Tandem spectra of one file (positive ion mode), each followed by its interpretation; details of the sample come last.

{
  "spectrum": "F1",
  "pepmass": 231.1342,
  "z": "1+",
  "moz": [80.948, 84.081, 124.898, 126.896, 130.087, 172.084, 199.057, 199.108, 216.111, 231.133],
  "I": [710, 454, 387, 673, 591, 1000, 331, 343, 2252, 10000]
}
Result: Neutral losses: CH4O to 199.108. By mass alone: 130.087 C6H12NO2+. Formula: undetermined. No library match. Retention time: 40 s.

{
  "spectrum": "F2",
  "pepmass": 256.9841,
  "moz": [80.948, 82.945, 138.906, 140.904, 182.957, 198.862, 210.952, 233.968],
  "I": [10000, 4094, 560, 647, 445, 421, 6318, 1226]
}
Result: Reads as inorganic or metal-containing ion. Retention time: 45 s.

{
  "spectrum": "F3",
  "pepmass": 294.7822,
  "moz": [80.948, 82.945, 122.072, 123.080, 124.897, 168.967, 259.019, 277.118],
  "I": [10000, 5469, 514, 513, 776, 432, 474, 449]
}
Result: Reads as inorganic or metal-containing ion. Retention time: 53 s.

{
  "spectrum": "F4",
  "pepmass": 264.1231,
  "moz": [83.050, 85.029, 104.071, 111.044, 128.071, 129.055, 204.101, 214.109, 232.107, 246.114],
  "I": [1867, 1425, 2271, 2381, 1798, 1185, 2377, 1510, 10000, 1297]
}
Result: By mass alone: 129.055 C6H9O3+, 128.071 C6H10NO2+, 111.044 C6H7O2+, 104.071 C4H10NO2+. Formula: undetermined. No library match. Retention time: 65 s.

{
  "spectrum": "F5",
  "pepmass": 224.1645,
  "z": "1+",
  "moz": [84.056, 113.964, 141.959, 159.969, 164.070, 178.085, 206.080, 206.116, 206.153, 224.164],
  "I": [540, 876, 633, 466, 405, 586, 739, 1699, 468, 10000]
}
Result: Tentative composition C13H22NO2+. Retention time: 155 s.

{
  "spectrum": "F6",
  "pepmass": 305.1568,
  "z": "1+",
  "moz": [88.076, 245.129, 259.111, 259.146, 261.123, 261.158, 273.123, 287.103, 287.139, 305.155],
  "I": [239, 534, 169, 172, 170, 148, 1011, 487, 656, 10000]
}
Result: By mass alone: 88.076 C4H10NO+. Formula: undetermined. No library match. Retention time: 184 s.

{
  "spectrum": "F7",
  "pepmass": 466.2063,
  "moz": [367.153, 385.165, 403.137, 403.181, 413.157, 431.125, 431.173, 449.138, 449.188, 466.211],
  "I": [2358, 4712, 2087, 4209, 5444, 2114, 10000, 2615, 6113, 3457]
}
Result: C23H32NO9+; most likely C23H28O9 as [M+NH4]+. No structure assigned. Retention time: 311 s.
Peaks:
  367.153 C22H23O5+ loss of CH9NO4
  385.165 C22H25O6+ loss of CH7NO3
  466.211 C23H32NO9+ precursor

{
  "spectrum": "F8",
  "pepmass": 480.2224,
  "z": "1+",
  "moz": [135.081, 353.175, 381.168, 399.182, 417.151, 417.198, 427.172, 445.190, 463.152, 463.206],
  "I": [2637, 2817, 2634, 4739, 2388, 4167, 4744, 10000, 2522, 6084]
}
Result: Tentative composition C24H34NO9+. Retention time: 359 s.
Peaks:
  353.175 C22H25O4+ loss of C2H9NO5

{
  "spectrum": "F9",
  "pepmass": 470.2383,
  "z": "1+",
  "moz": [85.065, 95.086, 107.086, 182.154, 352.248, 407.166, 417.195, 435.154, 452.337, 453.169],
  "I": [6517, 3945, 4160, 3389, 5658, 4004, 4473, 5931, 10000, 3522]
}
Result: Composition C23H36NO9+; not identified further. This ion alone may not settle the call. Retention time: 379 s.
Peaks:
  85.065 C5H9O+
  95.086 C7H11+
  107.086 C8H11+
  182.154 C11H20NO+
  352.248 C20H34NO4+ loss of C3H2O5

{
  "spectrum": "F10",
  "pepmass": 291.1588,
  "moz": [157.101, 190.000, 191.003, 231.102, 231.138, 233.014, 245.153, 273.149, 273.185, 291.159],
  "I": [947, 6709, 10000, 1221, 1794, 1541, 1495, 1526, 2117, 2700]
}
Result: Composition C17H23O4+; not identified further. Much of the strong signal is not assigned to this ion. Retention time: 540 s.

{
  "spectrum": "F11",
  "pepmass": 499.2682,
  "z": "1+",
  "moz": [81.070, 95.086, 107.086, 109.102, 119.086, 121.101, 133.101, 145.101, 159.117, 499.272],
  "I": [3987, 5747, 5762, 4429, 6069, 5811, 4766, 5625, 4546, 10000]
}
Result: Tentative composition C29H39O7+. Retention time: 581 s.
Peaks:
  81.070 C6H9+
  95.086 C7H11+
  107.086 C8H11+
  109.102 C8H13+
  119.086 C9H11+
  159.117 C12H15+
  499.272 C29H39O7+ precursor

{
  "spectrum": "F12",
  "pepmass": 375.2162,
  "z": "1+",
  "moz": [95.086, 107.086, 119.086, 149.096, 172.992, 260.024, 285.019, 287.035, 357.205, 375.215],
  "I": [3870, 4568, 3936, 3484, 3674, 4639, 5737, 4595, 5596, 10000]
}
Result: Composition C22H31O5+; not identified further. Retention time: 586 s.
Peaks:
  95.086 C7H11+
  107.086 C8H11+
  119.086 C9H11+
  375.215 C22H31O5+ precursor

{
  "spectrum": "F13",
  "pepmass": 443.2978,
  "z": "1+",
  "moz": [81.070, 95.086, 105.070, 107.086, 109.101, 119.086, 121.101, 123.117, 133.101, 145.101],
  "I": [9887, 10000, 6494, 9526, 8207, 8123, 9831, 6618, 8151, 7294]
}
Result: C22H44NaO7+; most likely C22H44O7 as [M+Na]+. No structure assigned. This ion alone may not settle the call. Retention time: 647 s.
Peaks:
  81.070 C6H9+
  95.086 C7H11+
  105.070 C8H9+
  107.086 C8H11+
  109.101 C8H13+
  119.086 C9H11+
  123.117 C9H15+

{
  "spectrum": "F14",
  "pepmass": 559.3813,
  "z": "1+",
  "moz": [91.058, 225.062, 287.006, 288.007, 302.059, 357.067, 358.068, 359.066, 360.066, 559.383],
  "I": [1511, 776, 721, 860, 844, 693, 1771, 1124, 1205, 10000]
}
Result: Formula: undetermined. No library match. Retention time: 669 s.

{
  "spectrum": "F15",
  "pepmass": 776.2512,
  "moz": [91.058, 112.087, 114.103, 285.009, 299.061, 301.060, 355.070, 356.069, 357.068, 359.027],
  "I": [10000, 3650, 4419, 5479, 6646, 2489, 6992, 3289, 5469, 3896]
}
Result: Reads as siloxane background ion. Retention time: 726 s.

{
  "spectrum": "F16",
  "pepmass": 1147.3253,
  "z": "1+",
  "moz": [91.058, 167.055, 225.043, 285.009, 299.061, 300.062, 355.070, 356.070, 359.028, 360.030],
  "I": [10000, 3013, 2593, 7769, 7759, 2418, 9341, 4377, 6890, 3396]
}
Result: Reads as siloxane background ion. Retention time: 743 s.

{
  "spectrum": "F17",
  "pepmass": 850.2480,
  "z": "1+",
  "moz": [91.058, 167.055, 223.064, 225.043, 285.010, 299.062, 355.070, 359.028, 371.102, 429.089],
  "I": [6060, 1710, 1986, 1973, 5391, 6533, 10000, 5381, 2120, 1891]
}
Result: Reads as siloxane background ion. Retention time: 744 s.

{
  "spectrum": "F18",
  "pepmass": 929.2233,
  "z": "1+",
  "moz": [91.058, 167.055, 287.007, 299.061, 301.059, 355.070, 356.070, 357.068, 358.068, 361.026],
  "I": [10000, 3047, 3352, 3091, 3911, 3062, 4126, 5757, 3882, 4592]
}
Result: Formula: undetermined. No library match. Retention time: 759 s.

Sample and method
Source given for the study: environmental samples
MS platform: Q Exactive
Preparation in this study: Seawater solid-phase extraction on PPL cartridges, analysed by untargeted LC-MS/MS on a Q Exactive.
Material: coastal sea water DOM
Extract: PPL solid-phase extraction
Title: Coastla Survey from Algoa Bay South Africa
